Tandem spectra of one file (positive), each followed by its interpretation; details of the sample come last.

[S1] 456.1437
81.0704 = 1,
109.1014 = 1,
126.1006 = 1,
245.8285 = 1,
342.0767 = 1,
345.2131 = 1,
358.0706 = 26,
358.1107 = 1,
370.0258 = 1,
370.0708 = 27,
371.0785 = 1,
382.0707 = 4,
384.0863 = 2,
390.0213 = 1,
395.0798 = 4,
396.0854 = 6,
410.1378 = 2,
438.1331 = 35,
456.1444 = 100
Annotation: Neutral losses: H2O to 438.1331. Tentative formulas, best first: C27H22NO6+ 0.80; C19H26N3O8S+ 0.20. Under C27H22NO6+: main product ions: 438.1331 C27H20NO5+, 410.1378 C26H20NO4+, 396.0854 C24H14NO5+, 384.0863 C23H14NO5+, 382.0707 C23H12NO5+, 370.0708 C22H12NO5+, 358.0706 C21H12NO5+, 342.0767 C21H12NO4+. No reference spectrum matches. Collision energy 27.5.

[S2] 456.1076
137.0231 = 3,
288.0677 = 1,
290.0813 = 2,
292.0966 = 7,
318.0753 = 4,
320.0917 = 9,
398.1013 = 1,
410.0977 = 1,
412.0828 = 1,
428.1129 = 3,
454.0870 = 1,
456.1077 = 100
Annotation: Best ion formula, uncertain: C26H18NO7+. (p = 0.51). Collision energy 27.5.
Peak formulas, by exact mass: 137.0231 = C7H5O3+; 290.0813 = C18H12NO3+; 292.0966 = C18H14NO3+; 318.0753 = C19H12NO4+; 320.0917 = C19H14NO4+; 398.1013 = C24H16NO5+ (loss of C2H2O2); 412.0828 = C24H14NO6+ (loss of C2H4O); 428.1129 = C25H18NO6+ (loss of CO); 456.1077 = C26H18NO7+ precursor

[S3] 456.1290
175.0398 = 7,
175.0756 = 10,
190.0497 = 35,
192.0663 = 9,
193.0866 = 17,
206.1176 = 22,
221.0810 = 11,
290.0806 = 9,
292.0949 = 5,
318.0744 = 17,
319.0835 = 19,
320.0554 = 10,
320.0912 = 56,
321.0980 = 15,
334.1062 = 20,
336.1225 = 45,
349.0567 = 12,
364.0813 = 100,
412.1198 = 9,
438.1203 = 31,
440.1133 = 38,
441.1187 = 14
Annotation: Best ion formula, uncertain: C23H22NO9+. (p = 0.84). Collision energy 27.5.
Peak formulas, by exact mass: 175.0398 = C10H7O3+; 175.0756 = C11H11O2+; 190.0497 = C10H8NO3+; 192.0663 = C10H10NO3+; 193.0866 = C11H13O3+; 206.1176 = C12H16NO2+; 221.0810 = C12H13O4+; 290.0806 = C18H12NO3+; 318.0744 = C16H14O7+•; 319.0835 = C19H13NO4+•; 320.0554 = C18H10NO5+; 320.0912 = C19H14NO4+; 321.0980 = C16H17O7+; 334.1062 = C20H16NO4+; 336.1225 = C20H18NO4+; 349.0567 = C16H13O9+; 364.0813 = C20H14NO6+ (loss of C3H8O3); 438.1203 = C23H20NO8+ (loss of H2O)

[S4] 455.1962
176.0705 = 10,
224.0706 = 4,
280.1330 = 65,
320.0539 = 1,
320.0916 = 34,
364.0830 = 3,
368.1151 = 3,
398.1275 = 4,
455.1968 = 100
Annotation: Best ion formula, uncertain: C28H27N2O4+. (p = 0.80). Collision energy 27.5.
Peak formulas, by exact mass: 176.0705 = C10H10NO2+; 224.0706 = C14H10NO2+; 280.1330 = C18H18NO2+; 320.0916 = C19H14NO4+; 455.1968 = C28H27N2O4+ precursor

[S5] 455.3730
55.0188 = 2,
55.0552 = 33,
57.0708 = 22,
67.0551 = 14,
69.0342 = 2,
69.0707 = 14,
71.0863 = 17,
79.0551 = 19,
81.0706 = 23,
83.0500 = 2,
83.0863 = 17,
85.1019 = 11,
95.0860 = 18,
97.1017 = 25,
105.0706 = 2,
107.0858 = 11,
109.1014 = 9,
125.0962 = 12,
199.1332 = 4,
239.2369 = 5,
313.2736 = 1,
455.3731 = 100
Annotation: Best ion formula, uncertain: C27H51O5+. Class: Glycerolipids. (p = 0.88). Collision energy 27.5.
Peak formulas, by exact mass: 55.0188 = C3H3O+; 55.0552 = C4H7+; 57.0708 = C4H9+; 67.0551 = C5H7+; 69.0342 = C4H5O+; 69.0707 = C5H9+; 71.0863 = C5H11+; 79.0551 = C6H7+; 81.0706 = C6H9+; 83.0500 = C5H7O+; 83.0863 = C6H11+; 85.1019 = C6H13+; 95.0860 = C7H11+; 97.1017 = C7H13+; 105.0706 = C8H9+; 107.0858 = C8H11+; 109.1014 = C8H13+; 125.0962 = C8H13O+; 199.1332 = C11H19O3+; 239.2369 = C16H31O+; 313.2736 = C19H37O3+; 455.3731 = C27H51O5+ precursor

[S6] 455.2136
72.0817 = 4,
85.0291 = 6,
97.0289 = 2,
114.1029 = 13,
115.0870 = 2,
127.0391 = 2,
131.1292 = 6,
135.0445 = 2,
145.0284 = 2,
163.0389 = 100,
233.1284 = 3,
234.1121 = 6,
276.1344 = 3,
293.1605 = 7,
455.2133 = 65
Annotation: C20H31N4O8+; most likely C20H30N4O8 as [M+H]+. No structure assigned. (p = 0.76). Collision energy 27.5.
Peak formulas, by exact mass: 85.0291 = C4H5O2+; 114.1029 = C5H12N3+; 131.1292 = C5H15N4+; 163.0389 = C9H7O3+; 234.1121 = C13H16NO3+; 293.1605 = C14H21N4O3+; 455.2133 = C20H31N4O8+ precursor

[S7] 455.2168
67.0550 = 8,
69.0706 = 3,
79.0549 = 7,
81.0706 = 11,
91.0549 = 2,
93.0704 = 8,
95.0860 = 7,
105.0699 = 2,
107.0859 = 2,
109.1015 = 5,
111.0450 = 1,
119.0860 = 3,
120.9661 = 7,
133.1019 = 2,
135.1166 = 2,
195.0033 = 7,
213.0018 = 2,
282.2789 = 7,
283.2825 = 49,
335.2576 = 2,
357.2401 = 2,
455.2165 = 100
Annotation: Low-mass fragments fit 119.0860 C9H11+, 109.1015 C8H13+, 107.0859 C8H11+, 95.0860 C7H11+, 93.0704 C7H9+, 81.0706 C6H9+, 79.0549 C6H7+, 69.0706 C5H9+. No confident formula. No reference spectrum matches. Collision energy 27.5.

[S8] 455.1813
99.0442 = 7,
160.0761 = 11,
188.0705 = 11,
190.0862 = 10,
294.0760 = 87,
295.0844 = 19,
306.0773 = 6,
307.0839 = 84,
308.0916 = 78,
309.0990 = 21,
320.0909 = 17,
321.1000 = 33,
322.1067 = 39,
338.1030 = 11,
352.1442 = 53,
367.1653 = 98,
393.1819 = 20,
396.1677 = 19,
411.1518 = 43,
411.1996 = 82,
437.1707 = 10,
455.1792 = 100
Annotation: Best ion formula, uncertain: C24H27N2O7+. (p = 0.83). Collision energy 27.5.
Peak formulas, by exact mass: 99.0442 = C5H7O2+; 160.0761 = C10H10NO+; 188.0705 = C11H10NO2+; 190.0862 = C11H12NO2+; 294.0760 = C17H12NO4+; 295.0844 = C17H13NO4+•; 306.0773 = C18H12NO4+; 307.0839 = C18H13NO4+•; 308.0916 = C18H14NO4+; 309.0990 = C18H15NO4+•; 320.0909 = C19H14NO4+; 321.1000 = C19H15NO4+•; 322.1067 = C19H16NO4+; 338.1030 = C19H16NO5+; 367.1653 = C21H23N2O4+ (loss of C3H4O3); 393.1819 = C23H25N2O4+ (loss of CH2O3); 396.1677 = C22H24N2O5+•; 437.1707 = C24H25N2O6+ (loss of H2O); 455.1792 = C24H27N2O7+ precursor

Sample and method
Species named by the depositors: Coptis chinensis
MS platform: Q Exactive
Study: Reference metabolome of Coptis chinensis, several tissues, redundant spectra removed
